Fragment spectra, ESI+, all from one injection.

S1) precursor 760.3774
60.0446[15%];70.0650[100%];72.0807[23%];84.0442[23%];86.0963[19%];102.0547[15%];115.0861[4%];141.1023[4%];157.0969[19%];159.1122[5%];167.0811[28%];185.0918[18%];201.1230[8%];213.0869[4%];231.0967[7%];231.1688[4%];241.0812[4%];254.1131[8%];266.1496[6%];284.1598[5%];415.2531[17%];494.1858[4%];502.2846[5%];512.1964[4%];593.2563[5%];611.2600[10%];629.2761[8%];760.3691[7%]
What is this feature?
Ion formula probably C32H54N7O14+. The call may need more than this one scan. Retention 3.9 min.
Assigned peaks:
  760.3691 precursor
  266.1496 C13H20N3O3+
  231.0967 C9H15N2O5+
  201.1230 C9H17N2O3+
  185.0918 C8H13N2O3+
  167.0811 C8H11N2O2+
  159.1122 C7H15N2O2+
  157.0969 C7H13N2O2+
  141.1023 C7H13N2O+
  115.0861 C5H11N2O+
  102.0547 C4H8NO2+
  86.0963 C5H12N+
  84.0442 C4H6NO+
  72.0807 C4H10N+
  70.0650 C4H8N+
  60.0446 C2H6NO+

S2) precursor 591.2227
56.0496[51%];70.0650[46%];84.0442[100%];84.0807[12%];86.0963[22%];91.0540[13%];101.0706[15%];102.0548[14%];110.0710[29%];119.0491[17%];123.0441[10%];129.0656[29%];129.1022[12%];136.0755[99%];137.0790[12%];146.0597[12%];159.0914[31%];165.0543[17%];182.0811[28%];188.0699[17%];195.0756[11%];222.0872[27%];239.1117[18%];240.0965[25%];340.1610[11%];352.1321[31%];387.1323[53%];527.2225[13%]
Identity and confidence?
Likely formula C26H34N6O8S ([M+H]+, ion C26H35N6O8S+). Retention 3.9 min.
Structure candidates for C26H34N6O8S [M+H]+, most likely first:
  17% CS(=O)CCC(NC(=O)C(CCC(N)=O)NC(=O)C1CCC(=O)N1)C(=O)NC(Cc1c[nH]c2ccccc12)C(=O)O (in silico)
  83% not listed
Assigned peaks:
  527.2225 C25H31N6O7+ (CH4OS lost)
  340.1610 C14H22N5O5+
  239.1117 C9H19O7+
  222.0872 C10H12N3O3+
  195.0756 C9H11N2O3+
  188.0699 C11H10NO2+
  182.0811 C9H12NO3+
  159.0914 C10H11N2+
  146.0597 C9H8NO+
  136.0755 C8H10NO+
  129.1022 C6H13N2O+
  129.0656 C5H9N2O2+
  123.0441 C7H7O2+
  119.0491 C8H7O+
  110.0710 C5H8N3+
  102.0548 C4H8NO2+
  101.0706 C4H9N2O+
  91.0540 C7H7+
  86.0963 C5H12N+
  84.0807 C5H10N+
  84.0442 C4H6NO+
  70.0650 C4H8N+
  56.0496 C3H6N+

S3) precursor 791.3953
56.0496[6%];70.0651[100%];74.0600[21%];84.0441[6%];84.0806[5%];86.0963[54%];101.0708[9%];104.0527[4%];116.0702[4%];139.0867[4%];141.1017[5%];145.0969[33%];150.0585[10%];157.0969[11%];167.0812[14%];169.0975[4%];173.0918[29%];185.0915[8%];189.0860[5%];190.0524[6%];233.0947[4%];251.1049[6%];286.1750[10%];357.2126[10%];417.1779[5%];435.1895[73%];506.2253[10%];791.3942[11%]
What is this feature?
Likely formula C33H58N8O12S ([M+H]+, ion C33H59N8O12S+). Class: Polypeptides. Retention 3.9 min.
Assigned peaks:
  791.3942 precursor
  286.1750 C13H24N3O4+
  190.0524 C7H12NO3S+
  189.0860 C7H13N2O4+
  173.0918 C7H13N2O3+
  157.0969 C7H13N2O2+
  150.0585 C5H12NO2S+
  145.0969 C6H13N2O2+
  141.1017 C7H13N2O+
  116.0702 C5H10NO2+
  104.0527 C4H10NS+
  101.0708 C4H9N2O+
  86.0963 C5H12N+
  84.0806 C5H10N+
  84.0441 C4H6NO+
  74.0600 C3H8NO+
  70.0651 C4H8N+
  56.0496 C3H6N+

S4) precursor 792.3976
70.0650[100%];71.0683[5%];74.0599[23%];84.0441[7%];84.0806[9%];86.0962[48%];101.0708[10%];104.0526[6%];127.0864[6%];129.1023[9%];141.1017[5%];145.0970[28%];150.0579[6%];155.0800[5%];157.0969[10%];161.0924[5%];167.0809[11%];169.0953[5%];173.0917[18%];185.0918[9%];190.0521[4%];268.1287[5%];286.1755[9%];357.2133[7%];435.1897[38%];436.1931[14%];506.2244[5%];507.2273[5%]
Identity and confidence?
Likely formula C33H58N8O12S ([M+H]+, ion C33H59N8O12S+). What was isolated is the M+1 isotope of that ion. Retention 3.9 min.

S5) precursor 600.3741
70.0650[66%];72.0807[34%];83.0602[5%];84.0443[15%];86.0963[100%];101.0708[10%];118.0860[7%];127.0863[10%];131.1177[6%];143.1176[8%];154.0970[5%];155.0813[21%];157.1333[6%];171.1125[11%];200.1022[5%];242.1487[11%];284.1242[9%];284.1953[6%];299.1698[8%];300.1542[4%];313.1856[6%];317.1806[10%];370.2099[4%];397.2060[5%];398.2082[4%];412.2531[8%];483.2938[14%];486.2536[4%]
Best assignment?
Ion formula probably C27H50N7O8+. This scan alone may not settle the call. Retention 3.9 min.
Assigned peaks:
  486.2536 C21H36N5O8+ (C6H14N2 lost)
  317.1806 C13H25N4O5+
  300.1542 C13H22N3O5+
  242.1487 C11H20N3O3+
  200.1022 C8H14N3O3+
  171.1125 C8H15N2O2+
  157.1333 C8H17N2O+
  155.0813 C7H11N2O2+
  154.0970 C7H12N3O+
  143.1176 C7H15N2O+
  131.1177 C6H15N2O+
  127.0863 C6H11N2O+
  118.0860 C5H12NO2+
  101.0708 C4H9N2O+
  86.0963 C5H12N+
  84.0443 C4H6NO+
  83.0602 C4H7N2+
  72.0807 C4H10N+
  70.0650 C4H8N+

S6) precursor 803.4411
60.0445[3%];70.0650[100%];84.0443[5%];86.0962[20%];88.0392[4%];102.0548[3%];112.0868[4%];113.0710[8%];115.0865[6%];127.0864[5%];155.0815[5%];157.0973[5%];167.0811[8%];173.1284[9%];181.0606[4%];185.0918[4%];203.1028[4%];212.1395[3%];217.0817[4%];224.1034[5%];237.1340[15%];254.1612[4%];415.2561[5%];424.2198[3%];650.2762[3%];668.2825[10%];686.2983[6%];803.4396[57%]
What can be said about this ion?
Ion formula probably C37H59N10O10+. Class: Polypeptides. Retention 3.9 min.
Assigned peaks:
  803.4396 precursor
  224.1034 C10H14N3O3+
  173.1284 C8H17N2O2+
  167.0811 C8H11N2O2+
  157.0973 C7H13N2O2+
  155.0815 C7H11N2O2+
  127.0864 C6H11N2O+
  115.0865 C5H11N2O+
  113.0710 C5H9N2O+
  112.0868 C5H10N3+
  86.0962 C5H12N+
  84.0443 C4H6NO+
  70.0650 C4H8N+

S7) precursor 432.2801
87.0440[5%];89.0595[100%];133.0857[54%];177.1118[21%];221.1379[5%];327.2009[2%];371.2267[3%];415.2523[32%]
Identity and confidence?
Likely Nonaethylene glycol, OCCOCCOCCOCCOCCOCCOCCOCCOCCO (C18H38O10, [M+NH4]+). Class: Organooxygen compounds. Retention 3.9 min.
Structure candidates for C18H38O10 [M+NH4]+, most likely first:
  88% Nonaethylene glycol, OCCOCCOCCOCCOCCOCCOCCOCCOCCO
  12% not listed
Assigned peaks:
  415.2523 C18H39O10+ (NH3 lost)
  221.1379 C10H21O5+
  177.1118 C8H17O4+
  133.0857 C6H13O3+
  89.0595 C4H9O2+
  87.0440 C4H7O2+

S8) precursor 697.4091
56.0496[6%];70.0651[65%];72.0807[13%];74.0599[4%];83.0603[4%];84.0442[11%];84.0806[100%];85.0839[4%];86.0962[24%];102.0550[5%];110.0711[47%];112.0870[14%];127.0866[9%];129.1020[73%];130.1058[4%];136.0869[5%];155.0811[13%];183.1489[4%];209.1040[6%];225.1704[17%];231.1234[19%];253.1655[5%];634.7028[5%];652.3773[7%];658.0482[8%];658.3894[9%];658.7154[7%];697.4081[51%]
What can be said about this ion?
Low-mass fragments fit 127.0866 C6H11N2O+, 102.0550 C4H8NO2+, 86.0962 C5H12N+, 84.0806 C5H10N+, 84.0442 C4H6NO+, 72.0807 C4H10N+, 70.0651 C4H8N+, 56.0496 C3H6N+. Often a marker: 86.0962 (leucine or isoleucine immonium), 84.0806 (lysine or pipecolate immonium), 70.0651 (proline immonium); isomers are possible. Formula: undetermined. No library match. Retention 3.9 min.

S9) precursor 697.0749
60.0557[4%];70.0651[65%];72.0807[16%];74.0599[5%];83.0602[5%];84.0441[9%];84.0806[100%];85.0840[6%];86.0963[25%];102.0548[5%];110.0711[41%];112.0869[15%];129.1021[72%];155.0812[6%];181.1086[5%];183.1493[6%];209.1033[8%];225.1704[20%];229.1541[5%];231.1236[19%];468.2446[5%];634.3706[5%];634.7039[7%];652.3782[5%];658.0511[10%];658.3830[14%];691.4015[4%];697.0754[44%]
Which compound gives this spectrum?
Low-mass fragments fit 102.0548 C4H8NO2+, 86.0963 C5H12N+, 84.0806 C5H10N+, 84.0441 C4H6NO+, 83.0602 C4H7N2+, 74.0599 C3H8NO+, 72.0807 C4H10N+, 70.0651 C4H8N+. Often a marker: 86.0963 (leucine or isoleucine immonium), 84.0806 (lysine or pipecolate immonium), 70.0651 (proline immonium); isomers are possible. Formula: undetermined. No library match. Retention 3.9 min.

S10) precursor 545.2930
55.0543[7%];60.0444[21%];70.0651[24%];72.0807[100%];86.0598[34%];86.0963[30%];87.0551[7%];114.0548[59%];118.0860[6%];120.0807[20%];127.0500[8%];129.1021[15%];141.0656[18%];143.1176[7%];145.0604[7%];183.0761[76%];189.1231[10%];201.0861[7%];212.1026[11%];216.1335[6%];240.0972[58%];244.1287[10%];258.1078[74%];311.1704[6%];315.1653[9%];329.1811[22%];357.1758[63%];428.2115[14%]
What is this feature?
Likely formula C23H40N6O9 ([M+H]+, ion C23H41N6O9+). Class: Polypeptides. Retention 3.9 min.
Structure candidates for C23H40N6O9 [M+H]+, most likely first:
  18% CC(=O)NC(C)C(=O)NC(CO)C(=O)NCC(=O)NC(C(=O)NC(C)C(=O)NC(C(=O)O)C(C)C)C(C)C (in silico)
  82% not listed
Assigned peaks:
  428.2115 C18H30N5O7+ (C5H11NO2 lost)
  357.1758 C15H25N4O6+ (C8H16N2O3 lost)
  258.1078 C10H16N3O5+
  244.1287 C10H18N3O4+
  240.0972 C10H14N3O4+
  216.1335 C9H18N3O3+
  212.1026 C9H14N3O3+
  201.0861 C8H13N2O4+
  189.1231 C8H17N2O3+
  183.0761 C8H11N2O3+
  145.0604 C5H9N2O3+
  143.1176 C7H15N2O+
  141.0656 C6H9N2O2+
  129.1021 C6H13N2O+
  127.0500 C5H7N2O2+
  120.0807 C8H10N+
  118.0860 C5H12NO2+
  114.0548 C5H8NO2+
  87.0551 C3H7N2O+
  86.0963 C5H12N+
  86.0598 C4H8NO+
  72.0807 C4H10N+
  70.0651 C4H8N+
  60.0444 C2H6NO+
  55.0543 C4H7+

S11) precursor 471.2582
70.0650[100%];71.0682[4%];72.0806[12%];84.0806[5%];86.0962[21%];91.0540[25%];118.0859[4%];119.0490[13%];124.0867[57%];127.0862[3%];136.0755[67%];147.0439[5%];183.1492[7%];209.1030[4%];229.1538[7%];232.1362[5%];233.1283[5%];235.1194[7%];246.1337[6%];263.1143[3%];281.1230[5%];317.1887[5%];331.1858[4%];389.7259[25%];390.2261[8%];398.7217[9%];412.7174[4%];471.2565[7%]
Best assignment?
Low-mass fragments fit 91.0540 C7H7+, 86.0962 C5H12N+, 72.0806 C4H10N+, 70.0650 C4H8N+. Often a marker: 91.0540 (benzyl or tropylium), 86.0962 (leucine or isoleucine immonium), 70.0650 (proline immonium); isomers are possible. Formula: undetermined. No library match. Retention 4.0 min.

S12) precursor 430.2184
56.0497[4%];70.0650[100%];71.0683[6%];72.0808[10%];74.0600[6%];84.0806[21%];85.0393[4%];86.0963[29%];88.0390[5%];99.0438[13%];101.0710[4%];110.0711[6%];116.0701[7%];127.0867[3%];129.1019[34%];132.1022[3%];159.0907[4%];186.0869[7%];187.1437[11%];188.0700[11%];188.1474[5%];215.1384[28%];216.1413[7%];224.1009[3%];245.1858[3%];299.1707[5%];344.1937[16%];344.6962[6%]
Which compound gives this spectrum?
Low-mass fragments fit 116.0701 C5H10NO2+, 88.0390 C3H6NO2+, 86.0963 C5H12N+, 84.0806 C5H10N+, 74.0600 C3H8NO+, 72.0808 C4H10N+, 70.0650 C4H8N+. Often a marker: 86.0963 (leucine or isoleucine immonium), 84.0806 (lysine or pipecolate immonium), 70.0650 (proline immonium); isomers are possible. Formula candidates: C19H32N3O8+ (score 0.19, explains 87%). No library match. Retention 4.0 min.

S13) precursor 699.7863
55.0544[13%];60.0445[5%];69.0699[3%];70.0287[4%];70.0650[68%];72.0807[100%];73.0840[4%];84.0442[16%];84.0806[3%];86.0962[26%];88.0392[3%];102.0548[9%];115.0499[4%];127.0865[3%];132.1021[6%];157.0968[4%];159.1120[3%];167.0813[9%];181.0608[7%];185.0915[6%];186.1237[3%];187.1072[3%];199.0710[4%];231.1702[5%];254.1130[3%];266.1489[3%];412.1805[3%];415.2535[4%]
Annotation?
Low-mass fragments fit 132.1021 C6H14NO2+, 102.0548 C4H8NO2+, 86.0962 C5H12N+, 84.0442 C4H6NO+, 72.0807 C4H10N+, 70.0650 C4H8N+, 55.0544 C4H7+. Often a marker: 86.0962 (leucine or isoleucine immonium), 84.0442 (glutamate or glutamine fragment), 70.0650 (proline immonium); isomers are possible. Formula: undetermined. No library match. Retention 4.0 min.

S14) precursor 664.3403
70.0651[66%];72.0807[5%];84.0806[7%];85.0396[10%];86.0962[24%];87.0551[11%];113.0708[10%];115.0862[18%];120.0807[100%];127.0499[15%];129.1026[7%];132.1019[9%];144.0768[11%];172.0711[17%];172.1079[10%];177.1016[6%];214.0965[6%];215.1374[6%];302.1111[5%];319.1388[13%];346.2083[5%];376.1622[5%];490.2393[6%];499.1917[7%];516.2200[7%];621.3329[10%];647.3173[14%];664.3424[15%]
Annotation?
Low-mass fragments fit 172.0711 C6H10N3O3+, 129.1026 C6H13N2O+, 127.0499 C5H7N2O2+, 120.0807 C8H10N+, 115.0862 C5H11N2O+, 113.0708 C5H9N2O+, 87.0551 C3H7N2O+, 86.0962 C5H12N+, 85.0396 C3H5N2O+, 84.0806 C5H10N+, 72.0807 C4H10N+, 70.0651 C4H8N+. Often a marker: 120.0807 (phenylalanine immonium), 86.0962 (leucine or isoleucine immonium), 70.0651 (proline immonium); isomers are possible. Formula candidates: C33H50N3O11+ (score 0.10, explains 96%). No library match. Retention 4.0 min.

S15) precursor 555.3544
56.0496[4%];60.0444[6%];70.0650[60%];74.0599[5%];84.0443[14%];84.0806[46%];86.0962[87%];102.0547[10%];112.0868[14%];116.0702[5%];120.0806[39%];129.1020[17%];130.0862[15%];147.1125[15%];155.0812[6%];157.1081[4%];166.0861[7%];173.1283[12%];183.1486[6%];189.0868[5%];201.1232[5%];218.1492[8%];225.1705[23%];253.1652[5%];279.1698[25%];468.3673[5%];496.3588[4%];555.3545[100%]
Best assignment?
Low-mass fragments fit 147.1125 C6H15N2O2+, 120.0806 C8H10N+, 116.0702 C5H10NO2+, 102.0547 C4H8NO2+, 86.0962 C5H12N+, 84.0806 C5H10N+, 84.0443 C4H6NO+, 74.0599 C3H8NO+, 70.0650 C4H8N+, 60.0444 C2H6NO+. Often a marker: 120.0806 (phenylalanine immonium), 86.0962 (leucine or isoleucine immonium), 84.0806 (lysine or pipecolate immonium); isomers are possible. Formula: undetermined. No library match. Retention 4.0 min.

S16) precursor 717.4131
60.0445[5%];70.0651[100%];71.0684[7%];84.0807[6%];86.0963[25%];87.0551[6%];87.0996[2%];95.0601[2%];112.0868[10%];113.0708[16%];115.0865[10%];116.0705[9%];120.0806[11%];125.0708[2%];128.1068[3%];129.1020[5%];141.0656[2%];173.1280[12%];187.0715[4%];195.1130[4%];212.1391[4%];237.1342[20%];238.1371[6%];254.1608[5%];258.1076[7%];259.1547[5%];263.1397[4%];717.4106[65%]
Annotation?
Ion formula probably C34H54N9O8+. What was isolated is the M+1 isotope of that ion. Retention 4.1 min.

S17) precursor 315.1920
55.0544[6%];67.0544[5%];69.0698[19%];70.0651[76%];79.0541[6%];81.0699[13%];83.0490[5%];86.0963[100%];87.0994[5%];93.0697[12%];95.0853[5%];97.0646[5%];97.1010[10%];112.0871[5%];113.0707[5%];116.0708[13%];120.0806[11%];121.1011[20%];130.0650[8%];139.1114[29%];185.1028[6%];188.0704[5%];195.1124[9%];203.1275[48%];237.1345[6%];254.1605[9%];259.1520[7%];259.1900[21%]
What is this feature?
Ion formula probably C15H27N2O5+. Another ion of the same compound would help confirm this. Retention 4.1 min.
Assigned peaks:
  259.1900 C14H27O4+ (CN2O lost)
  259.1520 C13H23O5+ (C2H4N2 lost)
  203.1275 C10H19O4+ (C5H8N2O lost)
  195.1124 C10H15N2O2+ (C5H12O3 lost)
  139.1114 C9H15O+ (C6H12N2O4 lost)
  130.0650 C9H8N+ (C6H19NO5 lost)
  121.1011 C9H13+ (C6H14N2O5 lost)
  120.0806 C8H10N+ (C7H17NO5 lost)
  116.0708 C5H10NO2+ (C10H17NO3 lost)
  113.0707 C5H9N2O+
  97.1010 C7H13+
  97.0646 C6H9O+
  95.0853 C7H11+
  93.0697 C7H9+
  86.0963 C5H12N+
  83.0490 C5H7O+
  81.0699 C6H9+
  79.0541 C6H7+
  70.0651 C4H8N+
  69.0698 C5H9+
  67.0544 C5H7+
  55.0544 C4H7+

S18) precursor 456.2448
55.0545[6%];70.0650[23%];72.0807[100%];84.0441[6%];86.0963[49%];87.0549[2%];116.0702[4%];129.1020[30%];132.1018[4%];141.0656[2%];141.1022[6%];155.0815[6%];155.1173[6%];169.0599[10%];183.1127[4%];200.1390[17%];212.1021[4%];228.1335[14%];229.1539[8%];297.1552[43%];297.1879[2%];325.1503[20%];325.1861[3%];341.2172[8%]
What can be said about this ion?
Likely formula C20H33N5O7 ([M+H]+, ion C20H34N5O7+). Retention 4.1 min.
Assigned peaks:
  341.2172 C16H29N4O4+ (C4H5NO3 lost)
  325.1503 C14H21N4O5+ (C6H13NO2 lost)
  297.1552 C13H21N4O4+ (C7H13NO3 lost)
  229.1539 C11H21N2O3+
  228.1335 C10H18N3O3+
  212.1021 C9H14N3O3+
  200.1390 C9H18N3O2+
  169.0599 C7H9N2O3+
  155.1173 C8H15N2O+
  155.0815 C7H11N2O2+
  141.1022 C7H13N2O+
  129.1020 C6H13N2O+
  116.0702 C5H10NO2+
  86.0963 C5H12N+
  84.0441 C4H6NO+
  72.0807 C4H10N+
  70.0650 C4H8N+
  55.0545 C4H7+

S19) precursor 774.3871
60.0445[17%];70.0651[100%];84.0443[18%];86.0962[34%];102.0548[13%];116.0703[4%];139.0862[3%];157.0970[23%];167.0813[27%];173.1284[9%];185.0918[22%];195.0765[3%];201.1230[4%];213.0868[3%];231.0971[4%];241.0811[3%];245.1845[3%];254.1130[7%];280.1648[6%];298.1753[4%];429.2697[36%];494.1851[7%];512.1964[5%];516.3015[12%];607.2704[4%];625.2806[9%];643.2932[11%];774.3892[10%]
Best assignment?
Low-mass fragments fit 102.0548 C4H8NO2+, 86.0962 C5H12N+, 84.0443 C4H6NO+, 70.0651 C4H8N+, 60.0445 C2H6NO+. Often a marker: 86.0962 (leucine or isoleucine immonium), 84.0443 (glutamate or glutamine fragment), 70.0651 (proline immonium); isomers are possible. Formula: undetermined. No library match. Retention 4.1 min.

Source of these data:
Sample origin: Homo sapiens
Mass spectrometer: Q Exactive
Treatment: before Trikafta
Clinical group: cystic fibrosis
Data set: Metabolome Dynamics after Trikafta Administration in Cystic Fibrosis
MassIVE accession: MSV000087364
